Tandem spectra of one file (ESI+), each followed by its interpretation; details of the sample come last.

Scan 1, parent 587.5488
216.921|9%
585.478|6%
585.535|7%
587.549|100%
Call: Likely inorganic or metal-containing ion. tR 11.6 min.

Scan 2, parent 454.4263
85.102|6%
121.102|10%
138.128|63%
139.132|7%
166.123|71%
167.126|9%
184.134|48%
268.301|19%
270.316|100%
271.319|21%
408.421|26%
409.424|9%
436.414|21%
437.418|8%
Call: Tentatively 10-(octadecylamino)-10-oxodecanoic acid, CCCCCCCCCCCCCCCCCCNC(=O)CCCCCCCCC(=O)O or a related isomer (C28H55NO3, [M+H]+). tR 9.3 min.
Peak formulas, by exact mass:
  85.102: C6H13+
  121.102: C9H13+
  138.128: C9H16N+
  166.123: C10H16NO+
  184.134: C10H18NO2+
  268.301: C18H38N+
  270.316: C18H40N+
  408.421: C27H54NO+ loss of CH2O2
Candidates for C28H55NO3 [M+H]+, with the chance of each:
  10-(octadecylamino)-10-oxodecanoic acid, CCCCCCCCCCCCCCCCCCNC(=O)CCCCCCCCC(=O)O (69%)
  none of these (31%)

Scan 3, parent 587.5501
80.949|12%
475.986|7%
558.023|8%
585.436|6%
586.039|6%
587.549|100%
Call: Likely inorganic or metal-containing ion. A better scan would help confirm this. tR 11.1 min.

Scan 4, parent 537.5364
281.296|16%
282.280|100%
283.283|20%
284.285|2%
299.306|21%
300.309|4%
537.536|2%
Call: Tentatively N-[2-(hexadecanoylamino)ethyl]hexadecanamide, CCCCCCCCCCCCCCCC(=O)NCCNC(=O)CCCCCCCCCCCCCCC or a related isomer (C34H68N2O2, [M+H]+). tR 11.6 min.
Peak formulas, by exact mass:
  281.296: C18H37N2+
  282.280: C18H36NO+
  299.306: C18H39N2O+
  537.536: precursor
Candidates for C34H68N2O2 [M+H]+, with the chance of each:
  N-[2-(hexadecanoylamino)ethyl]hexadecanamide, CCCCCCCCCCCCCCCC(=O)NCCNC(=O)CCCCCCCCCCCCCCC (68%)
  none of these (32%)

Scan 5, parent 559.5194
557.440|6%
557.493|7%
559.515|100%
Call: Likely inorganic or metal-containing ion. A better scan would help confirm this. tR 11.4 min.

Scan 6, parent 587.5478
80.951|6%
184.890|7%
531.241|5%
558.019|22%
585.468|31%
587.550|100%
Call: Ion formula C36H72N2NaO2+; adduct and structure open. This ion alone may not settle the call. tR 9.9 min.

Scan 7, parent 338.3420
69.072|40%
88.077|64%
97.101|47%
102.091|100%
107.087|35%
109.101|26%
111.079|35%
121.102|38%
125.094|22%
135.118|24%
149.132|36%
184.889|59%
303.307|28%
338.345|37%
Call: Ion formula probably C22H44NO+. tR 9.9 min.

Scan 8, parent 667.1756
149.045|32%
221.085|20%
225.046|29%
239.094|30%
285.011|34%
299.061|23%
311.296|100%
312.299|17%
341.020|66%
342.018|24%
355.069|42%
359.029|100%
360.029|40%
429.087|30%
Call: Likely siloxane background ion. tR 9.6 min.

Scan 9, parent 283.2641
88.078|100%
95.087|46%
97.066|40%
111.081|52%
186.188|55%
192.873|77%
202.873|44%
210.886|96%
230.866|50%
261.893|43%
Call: C18H35O2+; most likely C18H34O2 as [M+H]+. No structure assigned. Some main peaks are unassigned, so the spectrum may be mixed. tR 8.6 min.

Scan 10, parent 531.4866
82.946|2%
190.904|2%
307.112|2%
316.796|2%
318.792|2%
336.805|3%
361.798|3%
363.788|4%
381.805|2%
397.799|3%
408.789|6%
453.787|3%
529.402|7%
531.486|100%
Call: Ion formula C32H64N2NaO2+; adduct and structure open. This ion alone may not settle the call. tR 10.7 min.

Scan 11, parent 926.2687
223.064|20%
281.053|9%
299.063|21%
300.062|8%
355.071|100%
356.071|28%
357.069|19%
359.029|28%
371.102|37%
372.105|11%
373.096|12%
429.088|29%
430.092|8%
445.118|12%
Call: Likely siloxane background ion. tR 11.0 min.

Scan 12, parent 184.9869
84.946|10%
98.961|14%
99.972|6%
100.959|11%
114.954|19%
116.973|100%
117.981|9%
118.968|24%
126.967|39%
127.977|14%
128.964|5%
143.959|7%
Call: Likely inorganic or metal-containing ion. tR 11.2 min.

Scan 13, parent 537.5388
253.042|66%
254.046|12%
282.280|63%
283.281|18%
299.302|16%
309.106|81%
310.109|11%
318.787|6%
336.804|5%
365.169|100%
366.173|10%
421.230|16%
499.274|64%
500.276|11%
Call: Ion formula C34H69N2O2+; adduct and structure open. Some main peaks are unassigned, so the spectrum may be mixed. tR 9.8 min.

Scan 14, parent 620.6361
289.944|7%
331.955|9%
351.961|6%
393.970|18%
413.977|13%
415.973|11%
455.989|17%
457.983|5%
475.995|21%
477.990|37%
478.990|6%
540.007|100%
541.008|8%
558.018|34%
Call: Likely inorganic or metal-containing ion. A better scan would help confirm this. tR 9.9 min.

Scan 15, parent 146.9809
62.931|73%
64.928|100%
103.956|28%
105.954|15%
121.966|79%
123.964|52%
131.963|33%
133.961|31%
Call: Likely inorganic or metal-containing ion. tR 11.4 min.

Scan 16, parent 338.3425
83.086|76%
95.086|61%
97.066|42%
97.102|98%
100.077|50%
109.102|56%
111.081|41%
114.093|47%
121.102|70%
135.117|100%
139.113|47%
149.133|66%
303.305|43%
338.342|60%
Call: C22H44NO+; most likely C22H43NO as [M+H]+. No structure assigned. Likely class: Fatty Acyls. tR 9.3 min.
Peak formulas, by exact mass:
  83.086: C6H11+
  95.086: C7H11+
  97.102: C7H13+
  100.077: C5H10NO+
  109.102: C8H13+
  111.081: C7H11O+
  114.093: C6H12NO+
  121.102: C9H13+
  135.117: C10H15+
  139.113: C9H15O+
  149.133: C11H17+
  303.305: C22H39+ loss of H2O + NH3
  338.342: precursor

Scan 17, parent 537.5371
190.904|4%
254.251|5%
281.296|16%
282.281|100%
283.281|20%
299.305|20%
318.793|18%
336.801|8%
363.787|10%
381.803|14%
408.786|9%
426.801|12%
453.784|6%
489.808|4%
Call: Tentatively N-[2-(hexadecanoylamino)ethyl]hexadecanamide, CCCCCCCCCCCCCCCC(=O)NCCNC(=O)CCCCCCCCCCCCCCC or a related isomer (C34H68N2O2, [M+H]+). tR 10.6 min.
Peak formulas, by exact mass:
  281.296: C18H37N2+
  282.281: C18H36NO+
Candidates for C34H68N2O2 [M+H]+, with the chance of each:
  N-[2-(hexadecanoylamino)ethyl]hexadecanamide, CCCCCCCCCCCCCCCC(=O)NCCNC(=O)CCCCCCCCCCCCCCC (65%)
  none of these (35%)

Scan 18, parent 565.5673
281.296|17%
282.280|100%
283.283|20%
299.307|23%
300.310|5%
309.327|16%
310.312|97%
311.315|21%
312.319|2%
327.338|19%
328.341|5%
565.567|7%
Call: [M+H]+ of C36H72N2O2; probably N-[2-(hexadecanoylamino)ethyl]octadecanamide, CCCCCCCCCCCCCCCCCC(=O)NCCNC(=O)CCCCCCCCCCCCCCC or a near isomer. tR 10.1 min.
Peak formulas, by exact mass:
  281.296: C18H37N2+
  282.280: C18H36NO+
  299.307: C18H39N2O+
  309.327: C20H41N2+
  310.312: C20H40NO+
  327.338: C20H43N2O+
  565.567: precursor
Candidates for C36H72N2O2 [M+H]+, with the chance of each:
  N-[2-(hexadecanoylamino)ethyl]octadecanamide, CCCCCCCCCCCCCCCCCC(=O)NCCNC(=O)CCCCCCCCCCCCCCC (73%)
  none of these (27%)

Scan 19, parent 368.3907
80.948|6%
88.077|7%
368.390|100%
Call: Tentatively N-hexyloctadecanamide, CCCCCCCCCCCCCCCCCC(=O)NCCCCCC or a related isomer (C24H49NO, [M+H]+). A better scan would help confirm this. tR 10.5 min.
Peak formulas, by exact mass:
  88.077: C4H10NO+
  368.390: precursor
Candidates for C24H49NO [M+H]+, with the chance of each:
  N-hexyloctadecanamide, CCCCCCCCCCCCCCCCCC(=O)NCCCCCC (27%)
  N-dodecyldodecanamide, CCCCCCCCCCCCNC(=O)CCCCCCCCCCC (3%)
  none of these (70%)

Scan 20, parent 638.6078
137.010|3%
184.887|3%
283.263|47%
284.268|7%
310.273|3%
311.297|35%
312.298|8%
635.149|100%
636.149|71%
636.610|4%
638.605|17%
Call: Ion formula probably C40H80NO4+. A better scan would help confirm this. Some main peaks are unassigned, so the spectrum may be mixed. tR 9.1 min.

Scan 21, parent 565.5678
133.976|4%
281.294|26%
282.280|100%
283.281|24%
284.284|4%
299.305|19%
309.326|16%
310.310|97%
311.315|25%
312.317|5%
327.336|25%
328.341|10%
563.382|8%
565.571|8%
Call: Ion formula probably C36H73N2O2+. This spectrum alone may not be enough to confirm it. tR 10.6 min.

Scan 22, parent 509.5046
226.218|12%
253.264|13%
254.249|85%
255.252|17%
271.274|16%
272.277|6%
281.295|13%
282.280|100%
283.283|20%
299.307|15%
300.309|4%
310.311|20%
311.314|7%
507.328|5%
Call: Tentatively N-[2-(tetradecanoylamino)ethyl]hexadecanamide, CCCCCCCCCCCCCCCC(=O)NCCNC(=O)CCCCCCCCCCCCC or a related isomer (C32H64N2O2, [M+H]+). tR 10.7 min.
Peak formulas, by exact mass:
  226.218: C14H28NO+
  253.264: C16H33N2+
  254.249: C16H32NO+
  281.295: C18H37N2+
  282.280: C18H36NO+
  299.307: C18H39N2O+
  310.311: C20H40NO+
Candidates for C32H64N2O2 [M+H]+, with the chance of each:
  N-[2-(tetradecanoylamino)ethyl]hexadecanamide, CCCCCCCCCCCCCCCC(=O)NCCNC(=O)CCCCCCCCCCCCC (50%)
  none of these (50%)

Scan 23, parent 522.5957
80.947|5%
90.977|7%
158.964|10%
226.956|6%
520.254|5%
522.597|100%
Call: Likely inorganic or metal-containing ion. tR 11.8 min.

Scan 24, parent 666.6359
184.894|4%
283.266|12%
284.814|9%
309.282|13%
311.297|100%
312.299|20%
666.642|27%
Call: Likely siloxane background ion. A better scan would help confirm this. tR 9.4 min.

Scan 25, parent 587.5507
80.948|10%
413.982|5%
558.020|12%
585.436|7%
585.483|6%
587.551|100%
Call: Ion formula C36H72N2NaO2+; adduct and structure open. This ion alone may not settle the call. tR 10.6 min.

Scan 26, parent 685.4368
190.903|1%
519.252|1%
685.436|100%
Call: Ion formula C42H63NaO4P+; adduct and structure open. This ion alone may not settle the call. tR 11.3 min.

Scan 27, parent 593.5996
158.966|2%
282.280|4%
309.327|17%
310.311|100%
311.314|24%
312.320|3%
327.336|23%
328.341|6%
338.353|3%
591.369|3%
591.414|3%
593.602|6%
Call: Ion formula probably C38H77N2O2+. This spectrum alone may not be enough to confirm it. tR 12.1 min.
Peak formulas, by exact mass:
  309.327: C20H41N2+
  310.311: C20H40NO+
  593.602: precursor
Candidates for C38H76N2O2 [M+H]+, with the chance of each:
  CCCCCCCCCCCCCCCCCC(=O)NCCNC(=O)CCCCCCCCCCCCCCCCC (52%)
  N-(2-aminoethyl)-N-octadecanoyloctadecanamide, CCCCCCCCCCCCCCCCCC(=O)N(CCN)C(=O)CCCCCCCCCCCCCCCCC (3%)
  none of these (45%)

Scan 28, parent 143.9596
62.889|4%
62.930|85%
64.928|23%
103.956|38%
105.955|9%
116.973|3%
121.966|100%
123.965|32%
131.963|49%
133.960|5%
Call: Likely inorganic or metal-containing ion. tR 11.6 min.

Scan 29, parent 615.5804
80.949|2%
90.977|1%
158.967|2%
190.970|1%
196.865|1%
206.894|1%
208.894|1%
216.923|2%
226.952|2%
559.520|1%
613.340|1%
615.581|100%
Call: Likely inorganic or metal-containing ion. tR 12.1 min.

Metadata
Organism: Acinonyx jubatus
Instrument: maXis
This injection: treatment: diet transition phase 2; extract: 50% methanol; material: feces; method: C18 UHPLC, maXis Q-TOF, positive mode
Project: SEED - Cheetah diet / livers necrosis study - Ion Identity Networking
Tags: cheetah, liver, diet, food, fecal
Repository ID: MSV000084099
